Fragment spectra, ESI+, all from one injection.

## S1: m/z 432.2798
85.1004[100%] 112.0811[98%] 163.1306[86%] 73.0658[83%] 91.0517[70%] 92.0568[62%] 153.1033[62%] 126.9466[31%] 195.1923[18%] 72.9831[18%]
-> Best ion formula, uncertain: C18H42NO10+. This scan alone may not settle the call. Much of the strong signal is not assigned to this ion. tR 1.7 min.

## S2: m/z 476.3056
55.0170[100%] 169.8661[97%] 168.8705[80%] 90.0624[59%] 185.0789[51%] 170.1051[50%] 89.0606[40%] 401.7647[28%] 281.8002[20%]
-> Best ion formula, uncertain: C20H46NO11+. This scan alone may not settle the call. Much of the strong signal is not assigned to this ion. tR 1.7 min.

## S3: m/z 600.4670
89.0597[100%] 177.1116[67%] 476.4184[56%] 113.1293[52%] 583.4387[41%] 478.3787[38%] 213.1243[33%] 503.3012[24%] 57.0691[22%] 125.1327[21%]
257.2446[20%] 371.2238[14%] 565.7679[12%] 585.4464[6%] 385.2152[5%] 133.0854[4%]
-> [M+NH4]+ of C30H62O10; probably Polidocanol, CCCCCCCCCCCCOCCOCCOCCOCCOCCOCCOCCOCCOCCO or a near isomer. Likely class: Organooxygen compounds. (p = 0.87). tR 1.7 min.
Peak assignments: 57.0691: C4H9+; 89.0597: C4H9O2+; 125.1327: C9H17+; 133.0854: C6H13O3+; 177.1116: C8H17O4+; 583.4387: C30H63O10+ (loss of NH3)
Ranked candidates for C30H62O10 [M+NH4]+: Polidocanol, CCCCCCCCCCCCOCCOCCOCCOCCOCCOCCOCCOCCOCCO 87%; something else 13%

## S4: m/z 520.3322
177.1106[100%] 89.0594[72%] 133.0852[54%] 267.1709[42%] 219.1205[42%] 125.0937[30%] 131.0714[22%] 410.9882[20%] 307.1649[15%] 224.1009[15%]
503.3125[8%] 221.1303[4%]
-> The ion is C22H50NO12+. tR 1.7 min.

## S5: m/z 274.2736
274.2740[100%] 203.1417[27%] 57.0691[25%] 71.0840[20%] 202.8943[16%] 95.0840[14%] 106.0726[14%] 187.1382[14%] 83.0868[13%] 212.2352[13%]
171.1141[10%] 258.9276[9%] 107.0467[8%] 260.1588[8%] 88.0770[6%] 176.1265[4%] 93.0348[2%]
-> Best ion formula, uncertain: C16H36NO2+. tR 1.8 min.

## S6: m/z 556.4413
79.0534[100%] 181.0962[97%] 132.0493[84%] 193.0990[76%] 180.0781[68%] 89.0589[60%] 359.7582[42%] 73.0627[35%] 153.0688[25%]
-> The ion is C28H62NO9+. This scan alone may not settle the call. tR 1.8 min.

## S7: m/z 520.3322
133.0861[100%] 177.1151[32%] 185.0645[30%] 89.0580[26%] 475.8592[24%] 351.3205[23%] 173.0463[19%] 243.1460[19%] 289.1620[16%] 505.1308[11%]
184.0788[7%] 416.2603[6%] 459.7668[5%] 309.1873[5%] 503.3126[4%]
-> Best ion formula, uncertain: C22H50NO12+. Likely class: Organooxygen compounds. (p = 0.74). tR 1.8 min.
Peak assignments: 133.0861: C6H13O3+; 173.0463: C10H7NO2+•; 177.1151: C11H15NO+•; 185.0645: C5H13O7+

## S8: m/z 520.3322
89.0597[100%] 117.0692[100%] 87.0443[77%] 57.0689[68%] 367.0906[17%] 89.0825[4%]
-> Likely undecaethylene glycol, OCCOCCOCCOCCOCCOCCOCCOCCOCCOCCOCCO (C22H46O12, [M+NH4]+). (p = 0.83). tR 1.8 min.
Peak assignments: 57.0689: C4H9+; 87.0443: C4H7O2+; 89.0597: C4H9O2+ from *CCOCCO; 117.0692: C9H9+
Ranked candidates for C22H46O12 [M+NH4]+: undecaethylene glycol, OCCOCCOCCOCCOCCOCCOCCOCCOCCOCCOCCO 83%; something else 17%

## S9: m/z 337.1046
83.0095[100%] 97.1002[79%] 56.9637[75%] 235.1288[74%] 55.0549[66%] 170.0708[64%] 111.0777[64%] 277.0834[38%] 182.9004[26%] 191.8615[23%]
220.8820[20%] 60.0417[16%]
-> Best ion formula, uncertain: C18H18NaO5+. This scan alone may not settle the call. (p = 0.79). tR 1.8 min.
Peak assignments: 55.0549: C4H7+; 83.0095: C2H4NaO2+; 97.1002: C7H13+; 170.0708: C10H11NaO+•; 277.0834: C16H14NaO3+ (loss of C2H4O2)
Ranked candidates for C18H18O5 [M+Na]+: 2-(3,4-diethoxybenzoyl)benzoic acid, CCOc1ccc(C(=O)c2ccccc2C(=O)O)cc1OCC 15%; something else 85%

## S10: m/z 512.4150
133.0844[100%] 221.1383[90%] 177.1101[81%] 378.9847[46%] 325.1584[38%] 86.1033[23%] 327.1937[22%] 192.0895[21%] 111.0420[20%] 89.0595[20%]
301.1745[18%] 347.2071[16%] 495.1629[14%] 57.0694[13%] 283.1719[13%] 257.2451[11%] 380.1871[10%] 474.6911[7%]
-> Ion C26H58NO8+, likely [M+NH4]+ of C26H54O8; structure open. Much of the strong signal is not assigned to this ion. tR 1.8 min.

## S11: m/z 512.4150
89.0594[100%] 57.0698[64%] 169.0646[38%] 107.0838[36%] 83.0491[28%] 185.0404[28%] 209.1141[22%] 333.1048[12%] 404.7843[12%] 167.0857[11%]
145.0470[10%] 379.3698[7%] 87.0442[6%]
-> [M+NH4]+ of C26H54O8; a weak lead is Dodecylheptaglycol, CCCCCCCCCCCCOCCOCCOCCOCCOCCOCCOCCO or something close to it. Likely class: Organooxygen compounds. This scan alone may not settle the call. (p = 0.57). tR 1.8 min.
Peak assignments: 57.0698: C4H9+; 83.0491: C5H7O+; 87.0442: C4H7O2+; 89.0594: C4H9O2+; 167.0857: C13H11+
Ranked candidates for C26H54O8 [M+NH4]+: Dodecylheptaglycol, CCCCCCCCCCCCOCCOCCOCCOCCOCCOCCOCCO 57%; something else 43%

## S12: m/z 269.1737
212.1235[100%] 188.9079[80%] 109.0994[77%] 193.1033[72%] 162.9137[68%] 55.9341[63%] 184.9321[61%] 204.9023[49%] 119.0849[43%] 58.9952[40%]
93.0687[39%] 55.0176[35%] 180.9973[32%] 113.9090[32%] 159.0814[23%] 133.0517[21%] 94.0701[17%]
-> Low-mass fragments fit 119.0849 C9H11+, 55.0176 C3H3O+. tR 1.8 min.

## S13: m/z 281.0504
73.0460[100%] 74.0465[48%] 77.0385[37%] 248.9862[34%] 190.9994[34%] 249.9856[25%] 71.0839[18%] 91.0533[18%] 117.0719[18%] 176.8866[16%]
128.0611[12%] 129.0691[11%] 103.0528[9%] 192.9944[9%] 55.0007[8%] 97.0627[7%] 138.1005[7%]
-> Low-mass fragments fit 91.0533 C7H7+, 77.0385 C6H5+. Possible markers: 91.0533 (benzyl or tropylium). tR 1.9 min.

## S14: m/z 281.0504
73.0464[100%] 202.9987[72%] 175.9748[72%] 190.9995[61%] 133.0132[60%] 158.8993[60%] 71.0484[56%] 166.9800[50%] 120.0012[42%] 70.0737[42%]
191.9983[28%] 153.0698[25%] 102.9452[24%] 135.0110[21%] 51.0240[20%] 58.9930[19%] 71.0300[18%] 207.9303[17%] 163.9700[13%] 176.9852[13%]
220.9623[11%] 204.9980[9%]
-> Likely siloxane background ion. This scan alone may not settle the call. (p = 0.93). tR 1.9 min.

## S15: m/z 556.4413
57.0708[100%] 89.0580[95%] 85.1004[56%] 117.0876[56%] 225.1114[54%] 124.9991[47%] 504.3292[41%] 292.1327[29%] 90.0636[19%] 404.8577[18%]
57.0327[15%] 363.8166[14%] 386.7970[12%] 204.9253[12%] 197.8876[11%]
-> [M+NH4]+ of C28H58O9; a weak lead is Octaethylene glycol monododecyl ether, CCCCCCCCCCCCOCCOCCOCCOCCOCCOCCOCCOCCO or something close to it. Much of the strong signal is not assigned to this ion. tR 1.9 min.

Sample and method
Organism: Tunicata
Instrument: 6545 Q-TOF LC/MS
Preparation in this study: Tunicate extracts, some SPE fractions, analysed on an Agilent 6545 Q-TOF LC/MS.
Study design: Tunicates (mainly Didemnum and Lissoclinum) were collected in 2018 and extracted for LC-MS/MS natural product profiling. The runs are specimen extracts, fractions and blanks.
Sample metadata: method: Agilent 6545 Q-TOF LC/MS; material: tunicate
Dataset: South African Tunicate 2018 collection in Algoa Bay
